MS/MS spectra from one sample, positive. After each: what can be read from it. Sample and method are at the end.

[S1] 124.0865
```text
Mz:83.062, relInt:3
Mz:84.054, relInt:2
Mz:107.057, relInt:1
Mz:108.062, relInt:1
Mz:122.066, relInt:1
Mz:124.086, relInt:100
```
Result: Ion formula C6H10N3+; adduct and structure open. This scan alone may not settle the call. Elutes at 9.2 min.

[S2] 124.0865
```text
Mz:83.060, relInt:2, annotation:C4H7N2+
Mz:84.044, relInt:2
Mz:107.059, relInt:1, annotation:C6H7N2+
Mz:124.086, relInt:100, annotation:precursor
```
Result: Ion formula C6H10N3+; adduct and structure open. Elutes at 9.2 min.

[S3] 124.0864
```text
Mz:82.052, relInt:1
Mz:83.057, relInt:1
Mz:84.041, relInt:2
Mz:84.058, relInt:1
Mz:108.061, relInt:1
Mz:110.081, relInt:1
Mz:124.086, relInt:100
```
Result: Ion formula C6H10N3+; adduct and structure open. This scan alone may not settle the call. Elutes at 9.1 min.

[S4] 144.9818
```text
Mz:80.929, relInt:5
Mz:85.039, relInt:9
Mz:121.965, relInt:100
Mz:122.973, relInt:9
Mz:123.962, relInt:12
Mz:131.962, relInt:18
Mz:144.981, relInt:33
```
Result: Reads as inorganic or metal-containing ion. Elutes at 9.0 min.

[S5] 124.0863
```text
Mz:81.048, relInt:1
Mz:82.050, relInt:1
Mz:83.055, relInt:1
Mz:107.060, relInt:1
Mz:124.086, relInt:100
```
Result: C6H10N3+; most likely C6H9N3 as [M+H]+. No structure assigned. Elutes at 8.7 min.

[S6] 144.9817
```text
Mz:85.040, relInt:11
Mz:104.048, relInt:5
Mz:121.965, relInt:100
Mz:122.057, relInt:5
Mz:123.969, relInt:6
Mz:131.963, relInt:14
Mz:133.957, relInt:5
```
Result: Reads as inorganic or metal-containing ion. Elutes at 9.0 min.

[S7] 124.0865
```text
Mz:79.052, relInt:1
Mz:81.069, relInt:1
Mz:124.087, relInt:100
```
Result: Ion formula C6H10N3+; adduct and structure open. This scan alone may not settle the call. Elutes at 9.1 min.

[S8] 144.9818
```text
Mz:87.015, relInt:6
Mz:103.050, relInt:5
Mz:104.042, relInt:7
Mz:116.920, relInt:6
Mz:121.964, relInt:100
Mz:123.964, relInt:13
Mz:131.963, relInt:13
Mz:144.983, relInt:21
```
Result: Reads as inorganic or metal-containing ion. Elutes at 8.4 min.

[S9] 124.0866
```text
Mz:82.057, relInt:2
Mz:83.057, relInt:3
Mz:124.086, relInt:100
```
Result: Ion formula C6H10N3+; adduct and structure open. This scan alone may not settle the call. Elutes at 8.4 min.

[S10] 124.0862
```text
Mz:83.039, relInt:2
Mz:83.060, relInt:1, annotation:C4H7N2+
Mz:83.074, relInt:2
Mz:84.056, relInt:4, annotation:C3H6N3+
Mz:106.062, relInt:2
Mz:124.086, relInt:100, annotation:precursor
```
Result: Ion formula probably C6H10N3+. Elutes at 8.6 min.

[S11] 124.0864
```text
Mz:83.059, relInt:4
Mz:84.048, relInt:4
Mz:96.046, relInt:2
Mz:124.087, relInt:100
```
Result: Ion formula probably C6H10N3+. Elutes at 9.1 min.

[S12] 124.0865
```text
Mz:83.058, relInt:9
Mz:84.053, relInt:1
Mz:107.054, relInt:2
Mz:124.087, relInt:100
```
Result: Ion formula C6H10N3+; adduct and structure open. Elutes at 8.9 min.

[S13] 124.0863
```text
Mz:83.051, relInt:1
Mz:107.059, relInt:2, annotation:C6H7N2+
Mz:124.086, relInt:100, annotation:precursor
```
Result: C6H10N3+; most likely C6H9N3 as [M+H]+. No structure assigned. This scan alone may not settle the call. Elutes at 9.1 min.
Chance of each structure for C6H9N3 [M+H]+: benzene-1,3,5-triamine, Nc1cc(N)cc(N)c1 28%; benzene-1,2,4-triamine, Nc1ccc(N)c(N)c1 14%; 1,2,3,4-tetrahydrocyclopenta[c]pyrazol-4-amine, NC1C=CC2=C1CNN2 3%; none of these 55%

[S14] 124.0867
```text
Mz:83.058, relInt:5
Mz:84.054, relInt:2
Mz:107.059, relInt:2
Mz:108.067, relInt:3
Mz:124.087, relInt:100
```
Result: Ion formula C6H10N3+; adduct and structure open. This scan alone may not settle the call. Elutes at 9.2 min.

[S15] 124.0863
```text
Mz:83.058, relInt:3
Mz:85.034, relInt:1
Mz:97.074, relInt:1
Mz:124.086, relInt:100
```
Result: Ion formula C6H10N3+; adduct and structure open. This scan alone may not settle the call. Elutes at 8.6 min.

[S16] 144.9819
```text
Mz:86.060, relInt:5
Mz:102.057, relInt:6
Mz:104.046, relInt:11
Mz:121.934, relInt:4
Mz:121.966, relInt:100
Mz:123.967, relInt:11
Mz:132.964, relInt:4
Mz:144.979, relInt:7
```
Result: Ion formula probably C2H7ClO3P+. This scan alone may not settle the call. Some main peaks are unassigned, so the spectrum may be mixed. Elutes at 8.4 min.

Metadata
Organism listed for the study: Homo sapiens
Acquired on: maXis
Extract: SPE, 100% methanol elution
Method: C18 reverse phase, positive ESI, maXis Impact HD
Material: culture supernatant
Strain: Propionibacterium acnes HL059PA1
Medium: brain heart infusion broth
Setting: anaerobic
Study: HMP cultures full set
Accession: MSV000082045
